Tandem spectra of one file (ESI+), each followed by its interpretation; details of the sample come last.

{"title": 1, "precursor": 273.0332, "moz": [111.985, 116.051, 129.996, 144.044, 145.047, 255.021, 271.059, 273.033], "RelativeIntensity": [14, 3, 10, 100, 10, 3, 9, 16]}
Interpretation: [M+H]+ of C13H8N2O3S, probably Indolokine A5, O=C(O)c1csc(C(=O)c2c[nH]c3ccccc23)n1. (p = 0.74). Eluted at 7.4 min.
Peak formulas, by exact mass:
  111.985 C4H2NOS+ loss of C9H7NO2
  129.996 C4H4NO2S+ loss of C9H5NO
  144.044 C9H6NO+ loss of C4H3NO2S
  273.033 C13H9N2O3S+ (precursor)
Possible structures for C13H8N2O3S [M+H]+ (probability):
  Indolokine A5, O=C(O)c1csc(C(=O)c2c[nH]c3ccccc23)n1, p=0.74
  1H-indole-3-carbonyl 1,3-thiazole-4-carboxylate, O=C(OC(=O)c1c[nH]c2ccccc12)c1cscn1, p=0.03
  none of these, p=0.23

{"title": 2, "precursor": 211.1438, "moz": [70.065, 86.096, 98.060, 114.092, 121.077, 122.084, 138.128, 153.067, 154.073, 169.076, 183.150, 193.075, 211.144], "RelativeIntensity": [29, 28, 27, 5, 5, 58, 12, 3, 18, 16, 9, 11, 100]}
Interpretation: Tentatively Cyclo(proline-leucine), CC(C)CC1NC(=O)C2CCCN2C1=O or a related isomer (C11H18N2O2, [M+H]+). Likely class: Carboxylic acids and derivatives. (p = 0.54). Eluted at 8.5 min.
Peak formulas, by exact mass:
  70.065 C4H8N+ loss of C7H11NO2
  86.096 C5H12N+ loss of C6H7NO2
  98.060 C5H8NO+ loss of C6H11NO
  114.092 C6H12NO+ loss of C5H7NO
  121.077 C7H9N2+ loss of C4H10O2
  122.084 C7H10N2+•
  138.128 C9H16N+ loss of C2H3NO2
  153.067 C7H9N2O2+ loss of C4H10
  154.073 C7H10N2O2+•
  183.150 C10H19N2O+ loss of CO
  211.144 C11H19N2O2+ (precursor)
Possible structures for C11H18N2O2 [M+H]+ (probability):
  Cyclo(proline-leucine), CC(C)CC1NC(=O)C2CCCN2C1=O, p=0.23
  none of these, p=0.77

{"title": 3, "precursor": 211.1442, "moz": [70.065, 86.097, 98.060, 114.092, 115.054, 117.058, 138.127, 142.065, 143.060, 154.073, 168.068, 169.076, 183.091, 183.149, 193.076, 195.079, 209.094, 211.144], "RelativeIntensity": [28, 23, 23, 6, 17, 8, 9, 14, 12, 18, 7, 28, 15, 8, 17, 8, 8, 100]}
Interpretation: Composition C11H19N2O2+; not identified further. Likely class: Carboxylic acids and derivatives. (p = 0.99). Eluted at 7.4 min.
Peak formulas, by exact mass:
  70.065 C4H8N+ loss of C7H11NO2
  86.097 C5H12N+ loss of C6H7NO2
  98.060 C5H8NO+ loss of C6H11NO
  114.092 C6H12NO+ loss of C5H7NO
  115.054 C9H7+ loss of C2H12N2O2
  117.058 C8H7N+•
  138.127 C9H16N+ loss of C2H3NO2
  154.073 C7H10N2O2+•
  183.149 C10H19N2O+ loss of CO
  211.144 C11H19N2O2+ (precursor)

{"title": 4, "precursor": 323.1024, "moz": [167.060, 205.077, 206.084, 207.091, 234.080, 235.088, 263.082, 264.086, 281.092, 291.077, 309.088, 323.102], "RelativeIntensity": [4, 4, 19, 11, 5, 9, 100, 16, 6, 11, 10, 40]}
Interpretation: Tentatively COC(=O)c1cc2c([nH]c3ccccc32)c(-c2ccc(CO)o2)n1 or a related isomer (C18H14N2O4, [M+H]+). (p = 0.51). Eluted at 8.2 min.
Peak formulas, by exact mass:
  167.060 C11H7N2+ loss of C7H8O4
  206.084 C14H10N2+•
  207.091 C14H11N2+ loss of C4H4O4
  235.088 C15H11N2O+ loss of C3H4O3
  263.082 C16H11N2O2+ loss of C2H4O2
  281.092 C16H13N2O3+ loss of C2H2O
  291.077 C17H11N2O3+ loss of CH4O
  309.088 C17H13N2O4+ loss of CH2
  323.102 C18H15N2O4+ (precursor)
Possible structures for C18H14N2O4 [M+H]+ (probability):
  COC(=O)c1cc2c([nH]c3ccccc32)c(-c2ccc(CO)o2)n1, p=0.37
  none of these, p=0.63

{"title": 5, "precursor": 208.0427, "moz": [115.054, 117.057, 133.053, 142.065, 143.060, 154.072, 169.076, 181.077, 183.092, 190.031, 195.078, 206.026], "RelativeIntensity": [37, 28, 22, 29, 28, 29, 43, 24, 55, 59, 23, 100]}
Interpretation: Tentative composition C10H10NO2S+. Eluted at 7.4 min.

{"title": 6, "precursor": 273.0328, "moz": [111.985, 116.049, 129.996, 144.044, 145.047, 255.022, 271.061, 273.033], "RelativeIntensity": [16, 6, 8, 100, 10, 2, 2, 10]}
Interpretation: [M+H]+ of C13H8N2O3S, probably Indolokine A5, O=C(O)c1csc(C(=O)c2c[nH]c3ccccc23)n1. Likely class: Indoles and derivatives. (p = 0.74). Eluted at 7.5 min.
Peak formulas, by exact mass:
  111.985 C4H2NOS+ loss of C9H7NO2
  116.049 C8H6N+ loss of C5H3NO3S
  129.996 C4H4NO2S+ loss of C9H5NO
  144.044 C9H6NO+ loss of C4H3NO2S
  273.033 C13H9N2O3S+ (precursor)
Possible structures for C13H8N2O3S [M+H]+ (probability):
  Indolokine A5, O=C(O)c1csc(C(=O)c2c[nH]c3ccccc23)n1, p=0.74
  1H-indole-3-carbonyl 1,3-thiazole-4-carboxylate, O=C(OC(=O)c1c[nH]c2ccccc12)c1cscn1, p=0.03
  none of these, p=0.23

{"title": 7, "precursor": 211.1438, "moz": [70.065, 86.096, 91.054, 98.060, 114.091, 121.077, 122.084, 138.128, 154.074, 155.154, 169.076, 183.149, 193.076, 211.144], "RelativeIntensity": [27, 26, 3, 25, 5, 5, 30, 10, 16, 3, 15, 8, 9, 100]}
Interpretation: Likely Cyclo(proline-leucine), CC(C)CC1NC(=O)C2CCCN2C1=O or a close isomer (C11H18N2O2, [M+H]+). Likely class: Carboxylic acids and derivatives. (p = 0.84). Eluted at 8.5 min.
Peak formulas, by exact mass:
  70.065 C4H8N+ loss of C7H11NO2
  86.096 C5H12N+ loss of C6H7NO2
  91.054 C7H7+ loss of C4H12N2O2
  98.060 C5H8NO+ loss of C6H11NO
  114.091 C6H12NO+ loss of C5H7NO
  121.077 C7H9N2+ loss of C4H10O2
  122.084 C7H10N2+•
  138.128 C9H16N+ loss of C2H3NO2
  154.074 C7H10N2O2+•
  155.154 C9H19N2+ loss of C2O2
  183.149 C10H19N2O+ loss of CO
  211.144 C11H19N2O2+ (precursor)
Possible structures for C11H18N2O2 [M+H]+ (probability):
  Cyclo(proline-leucine), CC(C)CC1NC(=O)C2CCCN2C1=O, p=0.84
  none of these, p=0.16

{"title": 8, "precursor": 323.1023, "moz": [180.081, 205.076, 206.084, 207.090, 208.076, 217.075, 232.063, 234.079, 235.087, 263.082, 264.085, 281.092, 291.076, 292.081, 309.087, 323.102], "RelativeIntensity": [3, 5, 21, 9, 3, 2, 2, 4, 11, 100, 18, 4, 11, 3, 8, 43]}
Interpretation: Tentatively COC(=O)c1cc2c([nH]c3ccccc32)c(-c2ccc(CO)o2)n1 or a related isomer (C18H14N2O4, [M+H]+). (p = 0.51). Eluted at 8.3 min.
Peak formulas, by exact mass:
  205.076 C14H9N2+ loss of C4H6O4
  206.084 C14H10N2+•
  207.090 C14H11N2+ loss of C4H4O4
  235.087 C15H11N2O+ loss of C3H4O3
  263.082 C16H11N2O2+ loss of C2H4O2
  291.076 C17H11N2O3+ loss of CH4O
  309.087 C17H13N2O4+ loss of CH2
  323.102 C18H15N2O4+ (precursor)
Possible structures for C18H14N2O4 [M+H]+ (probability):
  COC(=O)c1cc2c([nH]c3ccccc32)c(-c2ccc(CO)o2)n1, p=0.37
  none of these, p=0.63

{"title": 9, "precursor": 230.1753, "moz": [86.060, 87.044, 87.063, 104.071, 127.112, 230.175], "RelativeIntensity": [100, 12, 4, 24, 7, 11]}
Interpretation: Tentatively Gly-C10:0, CCCCCCCCCC(=O)NCC(=O)O or a related isomer (C12H23NO3, [M+H]+). Likely class: Carboxylic acids and derivatives. (p = 0.68). Eluted at 7.2 min.
Peak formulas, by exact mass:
  86.060 C4H8NO+ loss of C8H16O2
  87.044 C4H7O2+ loss of C8H17NO
  104.071 C4H10NO2+ loss of C8H14O
  127.112 C8H15O+ loss of C4H9NO2
  230.175 C12H24NO3+ (precursor)
Possible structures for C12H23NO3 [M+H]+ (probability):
  GABA-C8:0, CCCCCCCC(=O)NCCCC(=O)O, p=0.23
  Gly-C10:0, CCCCCCCCCC(=O)NCC(=O)O, p=0.04
  none of these, p=0.73

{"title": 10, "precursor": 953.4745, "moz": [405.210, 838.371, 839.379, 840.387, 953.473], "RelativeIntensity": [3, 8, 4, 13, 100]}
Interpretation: C48H66N8NaO11+; most likely C48H66N8O11 as [M+Na]+. No structure assigned. Likely class: Carboxylic acids and derivatives. Another ion of the same compound would help confirm this. (p = 0.86). Eluted at 8.4 min.
Peak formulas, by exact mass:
  838.371 C42H53N7NaO10+ loss of C6H13NO
  953.473 C48H66N8NaO11+ (precursor)

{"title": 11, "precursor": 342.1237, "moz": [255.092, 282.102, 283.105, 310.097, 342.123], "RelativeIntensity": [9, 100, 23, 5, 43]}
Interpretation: Tentatively COC(=O)c1cc2c([nH]c3ccccc32)c(-c2c[nH]c3ccccc23)n1 or a related isomer (C21H15N3O2, [M+H]+). (p = 0.51). Eluted at 8.5 min.
Peak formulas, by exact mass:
  255.092 C18H11N2+ loss of C3H5NO2
  282.102 C19H12N3+ loss of C2H4O2
  310.097 C20H12N3O+ loss of CH4O
  342.123 C21H16N3O2+ (precursor)
Possible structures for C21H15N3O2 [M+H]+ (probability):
  COC(=O)c1cc2c([nH]c3ccccc32)c(-c2c[nH]c3ccccc23)n1, p=0.42
  COC(=O)c1cc2c([nH]c3ccccc32)c(-c2cc3ccccc3[nH]2)n1, p=0.17
  none of these, p=0.41

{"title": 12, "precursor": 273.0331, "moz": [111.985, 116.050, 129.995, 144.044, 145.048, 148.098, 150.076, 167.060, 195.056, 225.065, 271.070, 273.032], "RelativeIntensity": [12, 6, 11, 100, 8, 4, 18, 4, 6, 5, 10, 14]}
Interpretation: [M+H]+ of C13H8N2O3S, probably Indolokine A5, O=C(O)c1csc(C(=O)c2c[nH]c3ccccc23)n1. Likely class: Indoles and derivatives. (p = 0.72). Eluted at 7.2 min.
Peak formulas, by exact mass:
  111.985 C4H2NOS+ loss of C9H7NO2
  116.050 C8H6N+ loss of C5H3NO3S
  129.995 C4H4NO2S+ loss of C9H5NO
  144.044 C9H6NO+ loss of C4H3NO2S
  167.060 C11H7N2+ loss of C2H2O3S
  195.056 C12H7N2O+ loss of CH2O2S
  225.065 C13H9N2O2+ loss of OS
  273.032 C13H9N2O3S+ (precursor)
Possible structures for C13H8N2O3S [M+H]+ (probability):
  Indolokine A5, O=C(O)c1csc(C(=O)c2c[nH]c3ccccc23)n1, p=0.72
  1H-indole-3-carbonyl 1,3-thiazole-4-carboxylate, O=C(OC(=O)c1c[nH]c2ccccc12)c1cscn1, p=0.03
  none of these, p=0.25

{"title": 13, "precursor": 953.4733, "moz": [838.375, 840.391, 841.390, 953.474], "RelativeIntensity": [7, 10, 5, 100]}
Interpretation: C48H66N8NaO11+; most likely C48H66N8O11 as [M+Na]+. No structure assigned. Another ion of the same compound would help confirm this. (p = 0.87). Eluted at 8.4 min.

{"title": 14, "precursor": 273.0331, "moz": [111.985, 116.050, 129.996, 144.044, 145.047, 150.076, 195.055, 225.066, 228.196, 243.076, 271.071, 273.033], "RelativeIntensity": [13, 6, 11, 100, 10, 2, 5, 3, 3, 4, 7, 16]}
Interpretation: [M+H]+ of C13H8N2O3S, probably Indolokine A5, O=C(O)c1csc(C(=O)c2c[nH]c3ccccc23)n1. Likely class: Indoles and derivatives. (p = 0.73). Eluted at 7.2 min.
Peak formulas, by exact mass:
  111.985 C4H2NOS+ loss of C9H7NO2
  116.050 C8H6N+ loss of C5H3NO3S
  129.996 C4H4NO2S+ loss of C9H5NO
  144.044 C9H6NO+ loss of C4H3NO2S
  195.055 C12H7N2O+ loss of CH2O2S
  273.033 C13H9N2O3S+ (precursor)
Possible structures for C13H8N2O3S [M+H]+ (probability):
  Indolokine A5, O=C(O)c1csc(C(=O)c2c[nH]c3ccccc23)n1, p=0.73
  1H-indole-3-carbonyl 1,3-thiazole-4-carboxylate, O=C(OC(=O)c1c[nH]c2ccccc12)c1cscn1, p=0.03
  none of these, p=0.24

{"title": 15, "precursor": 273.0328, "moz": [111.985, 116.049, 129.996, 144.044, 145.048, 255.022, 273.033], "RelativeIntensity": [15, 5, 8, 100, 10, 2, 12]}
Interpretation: [M+H]+ of C13H8N2O3S, probably Indolokine A5, O=C(O)c1csc(C(=O)c2c[nH]c3ccccc23)n1. Likely class: Indoles and derivatives. (p = 0.74). Eluted at 7.5 min.
Peak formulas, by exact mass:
  111.985 C4H2NOS+ loss of C9H7NO2
  116.049 C8H6N+ loss of C5H3NO3S
  129.996 C4H4NO2S+ loss of C9H5NO
  144.044 C9H6NO+ loss of C4H3NO2S
  273.033 C13H9N2O3S+ (precursor)
Possible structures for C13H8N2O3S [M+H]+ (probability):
  Indolokine A5, O=C(O)c1csc(C(=O)c2c[nH]c3ccccc23)n1, p=0.74
  1H-indole-3-carbonyl 1,3-thiazole-4-carboxylate, O=C(OC(=O)c1c[nH]c2ccccc12)c1cscn1, p=0.03
  none of these, p=0.23

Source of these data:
Species: Burkholderia
Acquired on: impact
Medium: LB
Extract: ethyl acetate
Time: 48 h
Strain: Burkholderia cenocepacia K56-2
Project: Burkholderia trimethoprim LB
MassIVE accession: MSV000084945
